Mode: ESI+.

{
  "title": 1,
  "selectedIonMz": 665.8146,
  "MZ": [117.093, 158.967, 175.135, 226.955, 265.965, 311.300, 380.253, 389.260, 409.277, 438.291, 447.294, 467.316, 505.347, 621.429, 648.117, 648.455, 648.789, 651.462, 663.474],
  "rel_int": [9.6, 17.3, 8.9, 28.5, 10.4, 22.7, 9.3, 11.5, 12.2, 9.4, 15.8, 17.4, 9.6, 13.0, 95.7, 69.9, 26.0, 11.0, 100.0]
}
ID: Neutral losses: NH3 to 648.789. Small ions: 117.093 C6H13O2+. Formula: undetermined. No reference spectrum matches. Retention time: 11.2 min.

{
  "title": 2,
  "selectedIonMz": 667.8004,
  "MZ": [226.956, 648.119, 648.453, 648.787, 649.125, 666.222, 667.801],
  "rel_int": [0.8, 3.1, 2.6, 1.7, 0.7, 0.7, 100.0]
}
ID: Likely inorganic or metal-containing ion. This scan alone may not settle the call. (p = 0.73). Retention time: 11.2 min.

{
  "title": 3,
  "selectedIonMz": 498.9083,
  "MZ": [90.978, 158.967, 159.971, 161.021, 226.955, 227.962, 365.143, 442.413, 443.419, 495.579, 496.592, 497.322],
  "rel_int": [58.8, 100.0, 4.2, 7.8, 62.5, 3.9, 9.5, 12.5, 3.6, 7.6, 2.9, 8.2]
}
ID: Likely salt cluster ion: C7H3O10F6Na6+. (p = 0.96). Retention time: 11.2 min.

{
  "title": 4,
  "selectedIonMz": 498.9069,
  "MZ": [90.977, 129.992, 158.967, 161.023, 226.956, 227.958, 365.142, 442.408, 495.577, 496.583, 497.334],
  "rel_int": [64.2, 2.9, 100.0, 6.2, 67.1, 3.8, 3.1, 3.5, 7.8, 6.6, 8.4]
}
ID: Likely salt cluster ion: C7H3O10F6Na6+. (p = 0.96). Retention time: 11.3 min.

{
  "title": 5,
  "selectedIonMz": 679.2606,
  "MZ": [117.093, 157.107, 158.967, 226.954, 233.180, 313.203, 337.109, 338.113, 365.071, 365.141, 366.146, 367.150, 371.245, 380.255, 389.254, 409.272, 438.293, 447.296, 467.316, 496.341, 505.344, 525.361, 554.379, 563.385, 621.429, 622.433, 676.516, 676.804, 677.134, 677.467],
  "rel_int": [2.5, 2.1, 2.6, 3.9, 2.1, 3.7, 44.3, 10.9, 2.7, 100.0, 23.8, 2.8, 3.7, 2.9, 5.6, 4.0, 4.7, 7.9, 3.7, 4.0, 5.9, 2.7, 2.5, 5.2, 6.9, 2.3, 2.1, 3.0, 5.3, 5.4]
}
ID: Formula: undetermined. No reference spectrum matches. Retention time: 11.3 min.

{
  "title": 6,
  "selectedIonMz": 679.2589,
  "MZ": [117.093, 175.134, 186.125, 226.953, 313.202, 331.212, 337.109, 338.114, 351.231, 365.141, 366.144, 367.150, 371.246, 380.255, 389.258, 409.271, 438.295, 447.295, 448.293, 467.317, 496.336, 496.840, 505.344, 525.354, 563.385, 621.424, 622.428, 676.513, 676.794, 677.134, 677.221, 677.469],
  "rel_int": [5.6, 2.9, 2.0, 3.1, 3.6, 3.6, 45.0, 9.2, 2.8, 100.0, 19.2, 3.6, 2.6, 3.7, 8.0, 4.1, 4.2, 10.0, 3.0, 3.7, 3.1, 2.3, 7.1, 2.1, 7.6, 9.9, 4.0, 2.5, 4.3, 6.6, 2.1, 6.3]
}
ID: Ranked ion formulas (unconfirmed): C33H43O15+, score 0.43. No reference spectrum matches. Retention time: 11.3 min.

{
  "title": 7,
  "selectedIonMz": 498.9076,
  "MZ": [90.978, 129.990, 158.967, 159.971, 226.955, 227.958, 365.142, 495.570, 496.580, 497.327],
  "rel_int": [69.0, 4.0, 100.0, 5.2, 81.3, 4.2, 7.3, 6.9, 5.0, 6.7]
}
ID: Likely salt cluster ion: C7H3O10F6Na6+. (p = 0.96). Retention time: 11.3 min.

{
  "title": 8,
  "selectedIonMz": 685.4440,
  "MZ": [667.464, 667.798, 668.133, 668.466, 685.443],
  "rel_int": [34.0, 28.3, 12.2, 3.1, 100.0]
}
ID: Best ion formula, uncertain: C42H63NaO4P+. Another ion of the same compound would help confirm this. Retention time: 11.3 min.

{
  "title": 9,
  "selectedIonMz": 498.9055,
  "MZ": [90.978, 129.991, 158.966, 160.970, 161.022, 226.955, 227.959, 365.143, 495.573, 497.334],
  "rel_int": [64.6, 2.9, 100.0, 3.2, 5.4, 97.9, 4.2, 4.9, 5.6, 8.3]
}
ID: Likely salt cluster ion: C7H3O10F6Na6+. (p = 0.96). Retention time: 11.3 min.

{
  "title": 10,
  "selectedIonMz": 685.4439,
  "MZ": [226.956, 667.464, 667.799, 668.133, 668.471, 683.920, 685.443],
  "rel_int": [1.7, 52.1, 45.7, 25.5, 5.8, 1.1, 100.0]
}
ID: Best ion formula, uncertain: C42H63NaO4P+. Another ion of the same compound would help confirm this. Much of the strong signal is not assigned to this ion. Retention time: 11.4 min.

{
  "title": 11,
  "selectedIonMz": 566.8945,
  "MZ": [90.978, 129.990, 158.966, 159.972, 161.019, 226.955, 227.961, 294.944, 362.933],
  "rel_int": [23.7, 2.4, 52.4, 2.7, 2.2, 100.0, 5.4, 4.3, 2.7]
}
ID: Likely inorganic or metal-containing ion. (p = 0.80). Retention time: 11.4 min.

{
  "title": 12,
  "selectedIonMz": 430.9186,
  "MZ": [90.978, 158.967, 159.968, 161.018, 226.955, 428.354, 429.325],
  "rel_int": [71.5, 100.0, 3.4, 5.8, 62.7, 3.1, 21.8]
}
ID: Likely salt cluster ion: C6H6O12Na7+. (p = 0.84). Retention time: 11.5 min.

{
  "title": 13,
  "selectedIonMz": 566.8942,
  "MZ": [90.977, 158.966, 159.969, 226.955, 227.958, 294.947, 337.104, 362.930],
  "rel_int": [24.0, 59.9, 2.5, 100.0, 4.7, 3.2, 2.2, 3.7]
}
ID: Likely inorganic or metal-containing ion. (p = 0.80). Retention time: 11.5 min.

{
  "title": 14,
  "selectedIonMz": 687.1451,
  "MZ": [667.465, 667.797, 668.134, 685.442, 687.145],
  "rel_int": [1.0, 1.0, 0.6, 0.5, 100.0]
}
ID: Likely inorganic or metal-containing ion. This scan alone may not settle the call. (p = 0.73). Retention time: 11.5 min.

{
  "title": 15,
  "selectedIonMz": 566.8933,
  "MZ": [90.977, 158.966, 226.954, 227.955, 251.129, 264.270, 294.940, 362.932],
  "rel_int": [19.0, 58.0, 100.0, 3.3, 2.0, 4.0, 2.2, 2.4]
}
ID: Likely inorganic or metal-containing ion. (p = 0.80). Retention time: 11.7 min.

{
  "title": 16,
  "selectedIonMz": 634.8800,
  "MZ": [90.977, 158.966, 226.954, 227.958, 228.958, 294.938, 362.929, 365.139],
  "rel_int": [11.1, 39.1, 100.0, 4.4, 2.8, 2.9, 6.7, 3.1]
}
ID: Likely inorganic or metal-containing ion. (p = 0.80). Retention time: 11.7 min.

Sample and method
Organism: Homo sapiens
Mass spectrometer: impact
Sample metadata: method: C18 RP-UHPLC, positive mode, Bruker Maxis Impact; material: Urine
Data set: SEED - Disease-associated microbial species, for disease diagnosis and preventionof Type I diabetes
